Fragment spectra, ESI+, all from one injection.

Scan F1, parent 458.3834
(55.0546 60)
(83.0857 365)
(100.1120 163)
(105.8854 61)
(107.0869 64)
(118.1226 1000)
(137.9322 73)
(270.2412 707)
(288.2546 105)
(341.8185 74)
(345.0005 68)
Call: Tentative composition C26H52NO5+. This ion alone may not settle the call. Estimated probability 0.79. Eluted at 7.4 min.
Annotated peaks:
  55.0546: C4H7+
  83.0857: C6H11+
  100.1120: C6H14N+
  118.1226: C6H16NO+

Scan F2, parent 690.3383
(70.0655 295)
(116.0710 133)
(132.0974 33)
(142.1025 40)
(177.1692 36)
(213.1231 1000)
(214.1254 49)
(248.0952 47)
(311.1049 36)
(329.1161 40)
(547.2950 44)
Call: Ion C30H52N5O11S+, likely [M+H]+ of C30H51N5O11S; structure open. Estimated probability 0.86. Eluted at 3.2 min.
Chance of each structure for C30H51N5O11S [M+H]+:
  CSCCC(NCC(=O)C(O)C(O)C(O)CO)C(=O)NC(C)C(=O)NC(CC(C)C)C(=O)N1CCCC1C(=O)N1CCCC1C(=O)O (in silico): 20%
  none of these: 80%
Annotated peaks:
  70.0655: C4H8N+
  116.0710: C5H10NO2+
  213.1231: C10H17N2O3+
  248.0952: C10H18NO4S+

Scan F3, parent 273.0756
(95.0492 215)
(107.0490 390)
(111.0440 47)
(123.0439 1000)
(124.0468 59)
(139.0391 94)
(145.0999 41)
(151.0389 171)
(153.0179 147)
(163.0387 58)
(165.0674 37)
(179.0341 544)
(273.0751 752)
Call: Tentatively BIDD:ER0071, O=C1c2c(O)cc(O)cc2OCC1c1ccc(O)cc1 or a related isomer (C15H12O5, [M+H]+). Class: Isoflavonoids. Estimated probability 0.52. Eluted at 3.3 min.
Chance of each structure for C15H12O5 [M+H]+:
  BIDD:ER0071, O=C1c2c(O)cc(O)cc2OCC1c1ccc(O)cc1: 31%
  6-Hydroxydihydrodaidzein, O=C1c2cc(O)c(O)cc2OCC1c1ccc(O)cc1: 18%
  8-Hydroxydihydrodaidzein, O=C1c2ccc(O)c(O)c2OCC1c1ccc(O)cc1: 5%
  7,8-dihydroxy-3-(4-hydroxyphenyl)-3,4-dihydrochromen-2-one, O=C1Oc2c(ccc(O)c2O)CC1c1ccc(O)cc1: 4%
  none of these: 42%
Annotated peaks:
  95.0492: C6H7O+
  107.0490: C7H7O+
  111.0440: C6H7O2+
  123.0439: C7H7O2+
  139.0391: C7H7O3+
  151.0389: C8H7O3+
  153.0179: C7H5O4+
  163.0387: C9H7O3+
  179.0341: C9H7O4+ (C6H6O lost)
  273.0751: C15H13O5+ (precursor)

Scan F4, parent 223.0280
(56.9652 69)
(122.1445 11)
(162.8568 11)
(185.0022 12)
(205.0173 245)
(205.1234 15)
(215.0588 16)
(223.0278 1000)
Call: Likely calcium adduct ion: CaC9H11O4+. Estimated probability 0.56. Eluted at 2.7 min.

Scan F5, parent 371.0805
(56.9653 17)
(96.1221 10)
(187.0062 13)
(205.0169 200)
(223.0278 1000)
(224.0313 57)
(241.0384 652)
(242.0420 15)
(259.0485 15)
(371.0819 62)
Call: Reads as metal adduct ion. Estimated probability 0.79. Eluted at 2.7 min.

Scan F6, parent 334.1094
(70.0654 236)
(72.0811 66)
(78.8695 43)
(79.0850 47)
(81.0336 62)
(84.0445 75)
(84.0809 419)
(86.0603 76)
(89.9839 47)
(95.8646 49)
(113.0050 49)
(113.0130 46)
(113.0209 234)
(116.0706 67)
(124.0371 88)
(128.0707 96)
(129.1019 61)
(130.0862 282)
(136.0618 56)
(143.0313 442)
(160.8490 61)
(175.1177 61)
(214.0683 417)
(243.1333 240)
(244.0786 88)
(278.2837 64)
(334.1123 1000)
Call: Ion C11H21NNaO9+, likely [M+Na]+ of C11H21NO9; structure open. Estimated probability 0.85. Eluted at 0.3 min.
Annotated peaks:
  70.0654: C4H8N+
  72.0811: C4H10N+
  81.0336: C5H5O+
  84.0445: C4H6NO+
  84.0809: C5H10N+
  86.0603: C4H8NO+
  113.0209: C3H6NaO3+
  116.0706: C5H10NO2+
  124.0371: C4H7NNaO2+
  128.0707: C6H10NO2+
  130.0862: C6H12NO2+
  143.0313: C4H8NaO4+
  214.0683: C7H13NNaO5+
  244.0786: C8H15NNaO6+ (C3H6O3 lost)
  334.1123: C11H21NNaO9+ (precursor)

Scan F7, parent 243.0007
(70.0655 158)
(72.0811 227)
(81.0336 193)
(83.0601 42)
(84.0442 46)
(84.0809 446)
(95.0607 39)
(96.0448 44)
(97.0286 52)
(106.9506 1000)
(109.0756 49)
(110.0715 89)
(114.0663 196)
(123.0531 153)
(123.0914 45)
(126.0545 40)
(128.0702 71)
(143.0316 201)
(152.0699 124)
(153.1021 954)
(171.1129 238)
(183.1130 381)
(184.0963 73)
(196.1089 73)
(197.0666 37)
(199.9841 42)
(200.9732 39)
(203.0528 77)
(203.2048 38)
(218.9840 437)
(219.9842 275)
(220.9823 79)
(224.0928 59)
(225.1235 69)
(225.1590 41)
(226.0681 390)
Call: No confident match or formula. Eluted at 0.3 min.

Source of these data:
Organism or sample type: Rattus
Mass spectrometer: Q Exactive
Preparation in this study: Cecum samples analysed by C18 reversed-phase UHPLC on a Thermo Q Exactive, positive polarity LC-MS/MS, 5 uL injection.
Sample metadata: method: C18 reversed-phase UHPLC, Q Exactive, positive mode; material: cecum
Title: SEED - Rat Cecum
Tags: SEED, CMI, rat, cecum
